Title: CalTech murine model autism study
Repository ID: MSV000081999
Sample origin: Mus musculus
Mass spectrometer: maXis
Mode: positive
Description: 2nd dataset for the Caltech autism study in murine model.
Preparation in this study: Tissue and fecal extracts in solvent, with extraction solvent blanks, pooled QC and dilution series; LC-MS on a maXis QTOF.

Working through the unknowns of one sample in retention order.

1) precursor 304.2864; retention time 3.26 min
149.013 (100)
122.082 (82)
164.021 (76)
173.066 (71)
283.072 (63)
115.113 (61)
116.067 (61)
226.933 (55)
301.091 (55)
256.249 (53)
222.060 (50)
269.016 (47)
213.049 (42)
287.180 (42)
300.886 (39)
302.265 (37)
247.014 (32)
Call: Ion formula probably C17H38NO3+. A better scan would help confirm this.

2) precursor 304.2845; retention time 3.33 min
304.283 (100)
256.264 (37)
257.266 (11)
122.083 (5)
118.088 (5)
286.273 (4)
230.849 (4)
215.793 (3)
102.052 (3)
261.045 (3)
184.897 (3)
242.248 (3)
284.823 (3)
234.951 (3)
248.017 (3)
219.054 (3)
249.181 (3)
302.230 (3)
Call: Ion formula probably C17H38NO3+.
Annotated peaks: 304.283 precursor; 286.273 C17H36NO2+ (loss of H2O); 256.264 C16H34NO+ (loss of CH4O2); 242.248 C15H32NO+ (loss of C2H6O2)

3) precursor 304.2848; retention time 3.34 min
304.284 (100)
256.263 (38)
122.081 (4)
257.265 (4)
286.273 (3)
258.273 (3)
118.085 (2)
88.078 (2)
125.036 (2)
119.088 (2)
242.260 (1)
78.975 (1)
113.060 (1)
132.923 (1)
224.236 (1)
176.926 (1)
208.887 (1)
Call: Ion formula probably C17H38NO3+. A better scan would help confirm this.
Annotated peaks: 304.284 precursor; 286.273 C17H36NO2+ (loss of H2O); 256.263 C16H34NO+ (loss of CH4O2); 122.081 C4H12NO3+; 118.085 C5H12NO2+

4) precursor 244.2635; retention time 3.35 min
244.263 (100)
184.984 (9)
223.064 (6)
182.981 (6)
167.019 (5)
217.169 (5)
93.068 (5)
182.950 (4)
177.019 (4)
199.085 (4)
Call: Ion formula probably C15H34NO+.

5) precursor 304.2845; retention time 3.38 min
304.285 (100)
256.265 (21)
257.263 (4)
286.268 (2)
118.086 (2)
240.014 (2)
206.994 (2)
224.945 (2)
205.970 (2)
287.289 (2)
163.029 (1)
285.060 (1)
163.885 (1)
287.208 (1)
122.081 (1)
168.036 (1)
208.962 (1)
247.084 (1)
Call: Ion formula probably C17H38NO3+.

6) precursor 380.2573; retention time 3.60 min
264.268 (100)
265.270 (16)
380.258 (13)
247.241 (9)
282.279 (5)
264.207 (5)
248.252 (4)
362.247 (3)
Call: Composition C18H39NO5P+; not identified further.

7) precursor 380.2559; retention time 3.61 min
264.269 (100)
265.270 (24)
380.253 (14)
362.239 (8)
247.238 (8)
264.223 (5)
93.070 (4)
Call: Composition C18H39NO5P+; not identified further. Some main peaks are unassigned, so the spectrum may be mixed.

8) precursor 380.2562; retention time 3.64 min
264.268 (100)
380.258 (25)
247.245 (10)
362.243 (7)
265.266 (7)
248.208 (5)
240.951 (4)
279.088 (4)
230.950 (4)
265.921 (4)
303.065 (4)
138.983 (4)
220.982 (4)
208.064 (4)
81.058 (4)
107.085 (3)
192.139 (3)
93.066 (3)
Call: Composition C18H39NO5P+; not identified further.

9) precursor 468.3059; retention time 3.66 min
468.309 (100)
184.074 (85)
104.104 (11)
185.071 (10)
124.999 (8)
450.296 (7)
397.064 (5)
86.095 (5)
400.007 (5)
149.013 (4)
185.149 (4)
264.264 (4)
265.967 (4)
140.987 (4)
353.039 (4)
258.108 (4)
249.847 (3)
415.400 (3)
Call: Composition C22H47NO7P+; not identified further. A better scan would help confirm this.
Annotated peaks: 468.309 precursor; 450.296 C22H45NO6P+ (loss of H2O); 258.108 C8H21NO6P+; 124.999 C2H6O4P+; 86.095 C5H12N+

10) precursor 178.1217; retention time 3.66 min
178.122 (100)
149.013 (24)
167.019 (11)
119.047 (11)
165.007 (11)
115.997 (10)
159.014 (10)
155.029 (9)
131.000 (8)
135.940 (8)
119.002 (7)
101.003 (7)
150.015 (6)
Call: Ion formula probably C11H16NO+. A better scan would help confirm this.

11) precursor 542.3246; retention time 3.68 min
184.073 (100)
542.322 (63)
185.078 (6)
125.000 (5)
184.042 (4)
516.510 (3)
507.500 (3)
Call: Likely formula C28H48NO7P ([M+H]+, ion C28H49NO7P+). A better scan would help confirm this.
Annotated peaks: 184.073 C5H15NO4P+; 125.000 C2H6O4P+

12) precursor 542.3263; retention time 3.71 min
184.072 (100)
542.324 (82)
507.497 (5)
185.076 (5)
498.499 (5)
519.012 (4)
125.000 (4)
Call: Likely formula C28H48NO7P ([M+H]+, ion C28H49NO7P+). A better scan would help confirm this.
Annotated peaks: 542.324 precursor; 184.072 C5H15NO4P+

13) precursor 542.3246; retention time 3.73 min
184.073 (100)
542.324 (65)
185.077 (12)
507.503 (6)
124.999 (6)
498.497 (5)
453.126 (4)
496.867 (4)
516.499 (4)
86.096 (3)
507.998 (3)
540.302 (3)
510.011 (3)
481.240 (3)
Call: Likely formula C28H48NO7P ([M+H]+, ion C28H49NO7P+). A better scan would help confirm this.
Annotated peaks: 542.324 precursor; 184.073 C5H15NO4P+; 124.999 C2H6O4P+

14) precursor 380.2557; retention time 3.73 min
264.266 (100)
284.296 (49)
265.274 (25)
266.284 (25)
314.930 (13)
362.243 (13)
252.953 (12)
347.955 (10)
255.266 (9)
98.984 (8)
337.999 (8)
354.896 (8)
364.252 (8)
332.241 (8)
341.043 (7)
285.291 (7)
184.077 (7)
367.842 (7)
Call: Composition C18H39NO5P+; not identified further.

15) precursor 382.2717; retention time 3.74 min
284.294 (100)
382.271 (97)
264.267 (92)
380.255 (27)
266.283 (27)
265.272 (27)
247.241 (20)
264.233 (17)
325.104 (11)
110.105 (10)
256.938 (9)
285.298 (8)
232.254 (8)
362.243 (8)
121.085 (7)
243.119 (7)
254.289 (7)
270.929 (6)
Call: Tentatively the lipid SPBP 18:0;O2 (C18H40NO5P, [M+H]+).

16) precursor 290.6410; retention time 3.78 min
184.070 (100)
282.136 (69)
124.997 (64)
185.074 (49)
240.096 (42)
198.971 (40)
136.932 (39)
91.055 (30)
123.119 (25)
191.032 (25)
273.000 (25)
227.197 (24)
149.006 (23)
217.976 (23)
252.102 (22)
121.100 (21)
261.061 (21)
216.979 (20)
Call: Unknown.

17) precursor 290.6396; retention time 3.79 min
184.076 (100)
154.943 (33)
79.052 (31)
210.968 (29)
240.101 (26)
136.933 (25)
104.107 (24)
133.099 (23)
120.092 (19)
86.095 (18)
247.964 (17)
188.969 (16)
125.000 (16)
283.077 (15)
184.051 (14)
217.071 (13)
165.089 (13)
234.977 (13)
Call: Small ions: 86.095 C5H12N+.

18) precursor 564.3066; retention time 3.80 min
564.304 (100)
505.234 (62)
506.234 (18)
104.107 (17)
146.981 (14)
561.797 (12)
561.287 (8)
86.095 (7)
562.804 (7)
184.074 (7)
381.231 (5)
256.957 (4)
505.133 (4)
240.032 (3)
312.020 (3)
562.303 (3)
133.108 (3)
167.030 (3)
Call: Probably LPC 20:5, C28H48NO7P, as [M+Na]+.
Annotated peaks: 564.304 precursor; 505.234 C25H39NaO7P+ (loss of C3H9N); 167.030 C6H8NaO4+; 146.981 C2H5NaO4P+; 104.107 C5H14NO+; 86.095 C5H12N+

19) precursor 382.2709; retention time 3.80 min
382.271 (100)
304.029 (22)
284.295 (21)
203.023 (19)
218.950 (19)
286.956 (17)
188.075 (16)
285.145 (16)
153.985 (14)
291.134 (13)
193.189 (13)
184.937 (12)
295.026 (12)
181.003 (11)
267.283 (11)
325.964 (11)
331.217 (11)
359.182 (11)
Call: Ion formula probably C18H41NO5P+.

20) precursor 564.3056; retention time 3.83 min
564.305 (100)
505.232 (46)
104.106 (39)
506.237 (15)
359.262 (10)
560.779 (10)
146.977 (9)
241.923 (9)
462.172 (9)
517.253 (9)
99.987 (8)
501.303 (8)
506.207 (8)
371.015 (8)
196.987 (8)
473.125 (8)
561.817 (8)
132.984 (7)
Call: Probably LPC 20:5, C28H48NO7P, as [M+Na]+.

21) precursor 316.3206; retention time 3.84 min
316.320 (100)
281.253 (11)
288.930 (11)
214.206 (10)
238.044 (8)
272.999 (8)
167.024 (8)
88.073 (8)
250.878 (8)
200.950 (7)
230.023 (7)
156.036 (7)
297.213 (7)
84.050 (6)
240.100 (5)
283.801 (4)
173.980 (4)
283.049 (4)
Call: Ion formula probably C19H42NO2+. A better scan would help confirm this.

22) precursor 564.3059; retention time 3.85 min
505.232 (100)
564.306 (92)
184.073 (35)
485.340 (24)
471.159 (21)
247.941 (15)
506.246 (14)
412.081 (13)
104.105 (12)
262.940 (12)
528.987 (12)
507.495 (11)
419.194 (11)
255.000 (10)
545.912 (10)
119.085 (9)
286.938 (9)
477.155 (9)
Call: Tentatively the lipid LPC 20:5 (C28H48NO7P, [M+Na]+).
Annotated peaks: 564.306 precursor; 505.232 C25H39NaO7P+ (loss of C3H9N); 419.194 C21H33NaO5P+; 255.000 C8H9NaO6P+; 119.085 C9H11+; 104.105 C5H14NO+

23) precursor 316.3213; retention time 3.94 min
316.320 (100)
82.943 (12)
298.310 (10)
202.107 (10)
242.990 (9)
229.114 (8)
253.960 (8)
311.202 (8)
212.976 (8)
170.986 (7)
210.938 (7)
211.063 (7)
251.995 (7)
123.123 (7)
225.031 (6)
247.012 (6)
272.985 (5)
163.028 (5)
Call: Ion formula probably C19H42NO2+. A better scan would help confirm this.

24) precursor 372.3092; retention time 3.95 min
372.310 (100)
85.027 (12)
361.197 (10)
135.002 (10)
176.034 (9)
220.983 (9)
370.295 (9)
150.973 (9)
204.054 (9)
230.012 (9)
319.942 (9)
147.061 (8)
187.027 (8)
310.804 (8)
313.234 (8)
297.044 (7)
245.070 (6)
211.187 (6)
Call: Ion formula probably C21H42NO4+. A better scan would help confirm this.

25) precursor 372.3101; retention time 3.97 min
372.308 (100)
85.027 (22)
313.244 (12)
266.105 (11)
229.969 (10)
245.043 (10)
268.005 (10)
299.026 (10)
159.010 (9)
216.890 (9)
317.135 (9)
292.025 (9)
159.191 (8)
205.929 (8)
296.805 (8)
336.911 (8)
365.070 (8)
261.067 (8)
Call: Ion formula probably C21H42NO4+.
